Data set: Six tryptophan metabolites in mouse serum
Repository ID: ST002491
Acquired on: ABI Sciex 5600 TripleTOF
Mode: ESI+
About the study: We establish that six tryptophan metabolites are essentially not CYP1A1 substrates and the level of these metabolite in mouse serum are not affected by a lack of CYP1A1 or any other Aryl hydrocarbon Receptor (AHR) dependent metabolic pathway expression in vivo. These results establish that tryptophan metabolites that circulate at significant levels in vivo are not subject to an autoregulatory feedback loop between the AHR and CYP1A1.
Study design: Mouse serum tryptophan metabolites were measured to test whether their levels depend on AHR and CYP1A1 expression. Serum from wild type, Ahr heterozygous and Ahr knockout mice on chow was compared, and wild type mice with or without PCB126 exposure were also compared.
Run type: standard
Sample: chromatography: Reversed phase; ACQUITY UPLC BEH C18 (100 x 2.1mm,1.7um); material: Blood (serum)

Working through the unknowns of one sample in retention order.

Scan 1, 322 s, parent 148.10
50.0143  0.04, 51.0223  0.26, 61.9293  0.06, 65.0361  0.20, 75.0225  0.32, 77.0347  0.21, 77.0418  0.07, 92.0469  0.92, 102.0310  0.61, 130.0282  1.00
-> Likely inorganic or metal-containing ion. A better scan would help confirm this. The spectrum may be mixed.

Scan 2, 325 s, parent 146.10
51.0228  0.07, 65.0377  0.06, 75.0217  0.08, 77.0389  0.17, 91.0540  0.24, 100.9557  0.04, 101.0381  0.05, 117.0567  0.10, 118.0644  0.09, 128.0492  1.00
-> Likely inorganic or metal-containing ion. A better scan would help confirm this.

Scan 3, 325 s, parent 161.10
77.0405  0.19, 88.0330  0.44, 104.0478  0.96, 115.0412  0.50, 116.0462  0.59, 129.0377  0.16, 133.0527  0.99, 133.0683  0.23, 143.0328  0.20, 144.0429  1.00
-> Likely inorganic or metal-containing ion. A better scan would help confirm this. The spectrum may be mixed.

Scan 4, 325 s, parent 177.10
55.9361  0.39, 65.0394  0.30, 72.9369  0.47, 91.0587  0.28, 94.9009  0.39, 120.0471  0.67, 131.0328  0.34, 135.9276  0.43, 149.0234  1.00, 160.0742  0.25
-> Likely inorganic or metal-containing ion. A better scan would help confirm this. The spectrum may be mixed.

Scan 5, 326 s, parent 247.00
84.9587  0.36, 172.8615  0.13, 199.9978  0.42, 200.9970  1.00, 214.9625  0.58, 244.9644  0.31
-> Likely inorganic or metal-containing ion. A better scan would help confirm this.

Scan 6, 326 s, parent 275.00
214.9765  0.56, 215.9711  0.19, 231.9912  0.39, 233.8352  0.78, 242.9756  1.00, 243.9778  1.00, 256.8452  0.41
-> Likely inorganic or metal-containing ion. A better scan would help confirm this.

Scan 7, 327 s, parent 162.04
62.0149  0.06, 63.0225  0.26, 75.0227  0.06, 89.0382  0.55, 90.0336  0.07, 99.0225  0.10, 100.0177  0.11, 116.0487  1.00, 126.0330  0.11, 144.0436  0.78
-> No confident match or formula.

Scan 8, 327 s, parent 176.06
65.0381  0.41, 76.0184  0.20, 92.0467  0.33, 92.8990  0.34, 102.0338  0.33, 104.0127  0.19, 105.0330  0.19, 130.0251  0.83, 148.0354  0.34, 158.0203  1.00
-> Likely inorganic or metal-containing ion. A better scan would help confirm this.

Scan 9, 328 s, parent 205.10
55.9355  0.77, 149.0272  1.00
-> Likely inorganic or metal-containing ion. A better scan would help confirm this.

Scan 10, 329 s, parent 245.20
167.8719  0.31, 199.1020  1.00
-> Likely inorganic or metal-containing ion. A better scan would help confirm this.

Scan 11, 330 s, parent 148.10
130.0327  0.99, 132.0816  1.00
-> Likely inorganic or metal-containing ion. A better scan would help confirm this.

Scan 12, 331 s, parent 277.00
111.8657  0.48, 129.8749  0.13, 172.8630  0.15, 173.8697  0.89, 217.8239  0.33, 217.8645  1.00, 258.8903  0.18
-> Likely inorganic or metal-containing ion.

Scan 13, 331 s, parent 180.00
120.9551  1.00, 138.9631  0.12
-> Likely inorganic or metal-containing ion. A better scan would help confirm this.

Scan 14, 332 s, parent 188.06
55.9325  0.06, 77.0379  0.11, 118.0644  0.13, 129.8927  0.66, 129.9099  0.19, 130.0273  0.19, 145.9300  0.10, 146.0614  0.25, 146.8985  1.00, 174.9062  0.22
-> Likely inorganic or metal-containing ion.

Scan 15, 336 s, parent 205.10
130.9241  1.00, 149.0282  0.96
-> Likely inorganic or metal-containing ion. A better scan would help confirm this.

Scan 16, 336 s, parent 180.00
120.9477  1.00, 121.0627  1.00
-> Likely inorganic or metal-containing ion. A better scan would help confirm this.

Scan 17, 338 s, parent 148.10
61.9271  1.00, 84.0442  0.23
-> Likely inorganic or metal-containing ion. A better scan would help confirm this.

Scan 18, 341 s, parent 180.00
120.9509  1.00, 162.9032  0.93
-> Likely inorganic or metal-containing ion. A better scan would help confirm this.

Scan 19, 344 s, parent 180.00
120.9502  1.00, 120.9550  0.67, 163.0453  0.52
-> Likely inorganic or metal-containing ion. A better scan would help confirm this.

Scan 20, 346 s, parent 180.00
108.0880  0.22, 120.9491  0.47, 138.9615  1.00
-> Likely inorganic or metal-containing ion. A better scan would help confirm this.

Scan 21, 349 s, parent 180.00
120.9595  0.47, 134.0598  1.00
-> Likely inorganic or metal-containing ion. A better scan would help confirm this.

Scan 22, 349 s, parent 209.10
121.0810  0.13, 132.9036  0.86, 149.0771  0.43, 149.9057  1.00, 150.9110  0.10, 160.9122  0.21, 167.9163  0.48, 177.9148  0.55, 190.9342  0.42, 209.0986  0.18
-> Likely inorganic or metal-containing ion.

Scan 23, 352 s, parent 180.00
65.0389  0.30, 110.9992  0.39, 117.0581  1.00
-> Likely inorganic or metal-containing ion. A better scan would help confirm this.

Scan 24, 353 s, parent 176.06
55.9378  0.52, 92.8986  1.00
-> Likely inorganic or metal-containing ion. A better scan would help confirm this.

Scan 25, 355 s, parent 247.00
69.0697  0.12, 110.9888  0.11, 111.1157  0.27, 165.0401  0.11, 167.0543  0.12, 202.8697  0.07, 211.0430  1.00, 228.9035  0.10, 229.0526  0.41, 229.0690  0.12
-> Likely inorganic or metal-containing ion. A better scan would help confirm this.

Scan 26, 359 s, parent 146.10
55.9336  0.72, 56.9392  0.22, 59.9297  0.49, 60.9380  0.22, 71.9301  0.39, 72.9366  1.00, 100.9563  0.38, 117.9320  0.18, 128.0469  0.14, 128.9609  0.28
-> Likely inorganic or metal-containing ion.

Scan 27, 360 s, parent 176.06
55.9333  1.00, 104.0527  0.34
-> Likely inorganic or metal-containing ion. A better scan would help confirm this.

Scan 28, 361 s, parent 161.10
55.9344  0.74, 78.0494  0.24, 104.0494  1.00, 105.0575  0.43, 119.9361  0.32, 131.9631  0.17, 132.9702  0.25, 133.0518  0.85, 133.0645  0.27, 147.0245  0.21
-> Likely inorganic or metal-containing ion. A better scan would help confirm this.

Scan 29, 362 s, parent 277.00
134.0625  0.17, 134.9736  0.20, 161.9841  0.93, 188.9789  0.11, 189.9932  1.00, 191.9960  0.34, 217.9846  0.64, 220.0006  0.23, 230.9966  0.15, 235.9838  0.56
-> Likely inorganic or metal-containing ion.

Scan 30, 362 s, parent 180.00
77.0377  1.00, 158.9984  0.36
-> Likely inorganic or metal-containing ion. A better scan would help confirm this.
